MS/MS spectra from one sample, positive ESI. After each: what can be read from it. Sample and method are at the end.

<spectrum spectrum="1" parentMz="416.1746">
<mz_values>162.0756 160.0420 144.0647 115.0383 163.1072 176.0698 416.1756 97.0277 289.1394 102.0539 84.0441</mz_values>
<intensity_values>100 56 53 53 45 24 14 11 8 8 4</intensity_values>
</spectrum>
Low-mass fragments fit 163.1072 C6H15N2O3+, 144.0647 C6H10NO3+, 115.0383 C5H7O3+, 102.0539 C4H8NO2+, 97.0277 C5H5O2+. Eluted at 216 s.

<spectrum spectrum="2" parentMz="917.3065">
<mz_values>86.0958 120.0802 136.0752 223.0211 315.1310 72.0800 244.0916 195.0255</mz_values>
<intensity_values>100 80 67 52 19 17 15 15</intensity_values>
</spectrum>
Low-mass fragments fit 136.0752 C8H10NO+, 120.0802 C8H10N+, 86.0958 C5H12N+, 72.0800 C4H10N+. Often a marker: 136.0752 (tyrosine immonium), 120.0802 (phenylalanine immonium), 86.0958 (leucine or isoleucine immonium); isomers are possible. Eluted at 575 s.

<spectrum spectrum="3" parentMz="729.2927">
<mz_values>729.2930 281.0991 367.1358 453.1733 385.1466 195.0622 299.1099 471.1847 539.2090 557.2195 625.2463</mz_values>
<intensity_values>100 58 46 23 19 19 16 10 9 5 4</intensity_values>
<assignment>"C32H50NaO17+ (precursor)" "" "C18H23O8+" "C22H29O10+" "C18H25O9+" "C8H12NaO4+" "C14H19O7+" "C22H31O11+" "C26H35O12+" "C26H37O13+" "C30H41O14+"</assignment>
</spectrum>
C32H50NaO17+; most likely C32H50O17 as [M+Na]+. No structure assigned. Likely class: Carboxylic acids and derivatives. Eluted at 593 s.
Chance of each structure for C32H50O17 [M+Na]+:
- CC(O)CC(=O)OC(C)CC(=O)OC(C)CC(=O)OC(C)CC(=O)OC(C)CC(=O)OC(C)CC(=O)OC(C)CC(=O)OC(C)CC(=O)O (in silico), p=0.23
- not listed, p=0.77

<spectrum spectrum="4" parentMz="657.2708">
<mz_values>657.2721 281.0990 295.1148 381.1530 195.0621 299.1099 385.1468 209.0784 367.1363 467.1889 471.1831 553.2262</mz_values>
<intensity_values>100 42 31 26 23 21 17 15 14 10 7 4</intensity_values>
<assignment>"C29H46NaO15+ (precursor)" "" "C15H19O6+" "C19H25O8+" "C8H12NaO4+" "C14H19O7+" "C18H25O9+" "" "C18H23O8+" "C23H31O10+" "C22H31O11+" "C27H37O12+"</assignment>
</spectrum>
C29H46NaO15+; most likely C29H46O15 as [M+Na]+. No structure assigned. Eluted at 622 s.
Chance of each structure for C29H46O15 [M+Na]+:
- COC(=O)CC(C)OC(=O)CC(C)OC(=O)CC(C)OC(=O)CC(C)OC(=O)CC(C)OC(=O)CC(C)OC(=O)CC(C)O (in silico), p=0.18
- not listed, p=0.82

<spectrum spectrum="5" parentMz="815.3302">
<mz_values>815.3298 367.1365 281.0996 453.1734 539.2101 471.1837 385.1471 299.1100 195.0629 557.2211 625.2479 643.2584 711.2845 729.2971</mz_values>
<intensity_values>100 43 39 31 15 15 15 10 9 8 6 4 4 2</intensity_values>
<assignment>"C36H56NaO19+ (precursor)" "C18H23O8+" "C14H17O6+" "C22H29O10+" "C26H35O12+" "C22H31O11+" "C18H25O9+" "C14H19O7+" "" "C26H37O13+" "" "" "" ""</assignment>
</spectrum>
[M+Na]+ of C36H56O19, probably CC(O)CC(=O)OC(C)CC(=O)OC(C)CC(=O)OC(C)CC(=O)OC(C)CC(=O)OC(C)CC(=O)OC(C)CC(=O)OC(C)CC(=O)OC(C)CC(=O)O. Likely class: Carboxylic acids and derivatives. Eluted at 630 s.
Chance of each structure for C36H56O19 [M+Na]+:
- CC(O)CC(=O)OC(C)CC(=O)OC(C)CC(=O)OC(C)CC(=O)OC(C)CC(=O)OC(C)CC(=O)OC(C)CC(=O)OC(C)CC(=O)OC(C)CC(=O)O, p=0.79
- not listed, p=0.21

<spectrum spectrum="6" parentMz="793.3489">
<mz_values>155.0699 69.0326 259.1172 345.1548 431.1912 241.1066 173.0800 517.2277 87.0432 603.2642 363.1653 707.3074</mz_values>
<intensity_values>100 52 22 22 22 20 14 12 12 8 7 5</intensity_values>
<assignment>"C8H11O3+" "C4H5O+" "" "" "" "C12H17O5+" "C8H13O4+" "" "C4H7O2+" "" "" "C32H51O17+"</assignment>
</spectrum>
[M+H]+ of C36H56O19, probably CC(O)CC(=O)OC(C)CC(=O)OC(C)CC(=O)OC(C)CC(=O)OC(C)CC(=O)OC(C)CC(=O)OC(C)CC(=O)OC(C)CC(=O)OC(C)CC(=O)O. Eluted at 631 s.
Chance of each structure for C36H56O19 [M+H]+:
- CC(O)CC(=O)OC(C)CC(=O)OC(C)CC(=O)OC(C)CC(=O)OC(C)CC(=O)OC(C)CC(=O)OC(C)CC(=O)OC(C)CC(=O)OC(C)CC(=O)O, p=0.71
- not listed, p=0.29

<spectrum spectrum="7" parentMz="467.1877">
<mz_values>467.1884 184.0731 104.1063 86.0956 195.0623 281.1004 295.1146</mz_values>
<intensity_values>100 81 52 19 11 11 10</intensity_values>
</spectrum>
Low-mass fragments fit 104.1063 C5H14NO+, 86.0956 C5H12N+. Often a marker: 104.1063 (choline); isomers are possible. Eluted at 639 s.

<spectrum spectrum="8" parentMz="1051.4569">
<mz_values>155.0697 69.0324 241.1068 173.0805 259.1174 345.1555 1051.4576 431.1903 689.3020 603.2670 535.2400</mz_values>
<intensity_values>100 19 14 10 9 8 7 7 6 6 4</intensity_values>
<assignment>"C8H11O3+" "C4H5O+" "" "C8H13O4+" "" "" "C48H75O25+ (precursor)" "" "C25H53O21+" "" ""</assignment>
</spectrum>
C48H75O25+; most likely C48H74O25 as [M+H]+. No structure assigned. Likely class: Carboxylic acids and derivatives. Eluted at 721 s.
Chance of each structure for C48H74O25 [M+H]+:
- CC(O)CC(=O)OC(C)CC(=O)OC(C)CC(=O)OC(C)CC(=O)OC(C)CC(=O)OC(C)CC(=O)OC(C)CC(=O)OC(C)CC(=O)OC(C)CC(=O)OC(C)CC(=O)OC(C)CC(=O)OC(C)CC(=O)O (in silico), p=0.17
- not listed, p=0.83

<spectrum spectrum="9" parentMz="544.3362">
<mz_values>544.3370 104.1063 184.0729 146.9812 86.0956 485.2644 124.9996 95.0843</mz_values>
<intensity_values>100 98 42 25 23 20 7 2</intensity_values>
<assignment>"C28H51NO7P+ (precursor)" "C5H14NO+" "C5H15NO4P+" "" "C5H12N+" "C25H42O7P+" "C2H6O4P+" ""</assignment>
</spectrum>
A weak lead: LPC 20:4, C28H50NO7P, [M+H]+. Eluted at 724 s.

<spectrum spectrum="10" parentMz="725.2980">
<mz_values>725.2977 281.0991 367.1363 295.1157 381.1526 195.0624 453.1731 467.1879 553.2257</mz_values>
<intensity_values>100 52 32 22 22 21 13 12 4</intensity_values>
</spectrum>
Candidate ion formulas, none certain: C29H50N4O15P+ 0.12. Eluted at 758 s.

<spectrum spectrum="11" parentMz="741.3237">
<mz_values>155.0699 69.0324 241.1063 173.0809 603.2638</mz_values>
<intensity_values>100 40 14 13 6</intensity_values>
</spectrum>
Low-mass fragments fit 173.0809 C9H9N4+, 155.0699 C8H11O3+. Eluted at 827 s.

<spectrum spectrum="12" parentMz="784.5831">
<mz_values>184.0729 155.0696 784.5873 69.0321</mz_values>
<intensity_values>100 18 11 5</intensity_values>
<assignment>"C5H15NO4P+" "C8H11O3+" "C44H83NO8P+ (precursor)" "C4H5O+"</assignment>
</spectrum>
C44H83NO8P+; most likely C44H82NO8P as [M+H]+. No structure assigned. Likely class: Glycerophospholipids. Eluted at 843 s.

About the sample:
Species: Mus musculus
Mass spectrometer: impact II
Preparation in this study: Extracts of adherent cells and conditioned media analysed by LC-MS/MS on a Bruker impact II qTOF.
Sample: treatment: exposed to B. thailandensis; material: cells; time: 3 h post exposure; strain: LA-4
Data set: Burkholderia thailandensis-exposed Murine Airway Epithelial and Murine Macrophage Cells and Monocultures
